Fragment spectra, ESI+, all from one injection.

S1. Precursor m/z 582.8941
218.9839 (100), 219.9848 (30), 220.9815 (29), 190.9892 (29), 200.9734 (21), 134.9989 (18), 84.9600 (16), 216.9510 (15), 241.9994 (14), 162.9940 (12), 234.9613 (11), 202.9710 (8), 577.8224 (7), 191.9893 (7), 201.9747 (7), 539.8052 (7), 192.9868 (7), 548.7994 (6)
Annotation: Likely inorganic or metal-containing ion. Confidence 0.80. It comes off at 0.6 min.

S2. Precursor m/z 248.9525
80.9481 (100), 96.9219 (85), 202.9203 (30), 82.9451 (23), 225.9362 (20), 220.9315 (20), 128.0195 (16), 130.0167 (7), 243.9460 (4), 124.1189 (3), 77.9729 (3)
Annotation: Likely inorganic or metal-containing ion. Confidence 0.80. It comes off at 0.6 min.

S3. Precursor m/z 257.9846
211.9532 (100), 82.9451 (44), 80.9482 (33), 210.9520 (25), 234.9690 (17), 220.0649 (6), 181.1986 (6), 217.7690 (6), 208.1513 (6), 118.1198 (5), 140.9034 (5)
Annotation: Likely inorganic or metal-containing ion. Confidence 0.80. It comes off at 0.6 min.

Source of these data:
Source given for the study: environmental samples
Mass spectrometer: Q Exactive
Study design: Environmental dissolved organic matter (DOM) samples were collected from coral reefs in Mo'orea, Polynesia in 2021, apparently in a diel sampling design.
Setting: coral reef
Material: reef water dissolved organic matter
Project: Moorea2021 Diel PearlJam Recharge
Tags: Coral reefs, DOM
Repository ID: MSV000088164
